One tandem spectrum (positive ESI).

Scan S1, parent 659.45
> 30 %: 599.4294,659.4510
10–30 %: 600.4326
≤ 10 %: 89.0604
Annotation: Small ions: 89.0604 C4H9O2+. Retention time: 7.5 min.

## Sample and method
Organism: Euphorbiaceae
Mass spectrometer: Q-Exactive Plus
Preparation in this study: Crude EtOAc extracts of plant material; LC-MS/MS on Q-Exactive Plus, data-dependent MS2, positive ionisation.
Method: Q-Exactive Plus, ddMS2, positive mode
Material: plant crude extract
Setting: New Caledonia
Extract: ethyl acetate
Study: New Caledonian Euphorbiaceae part2
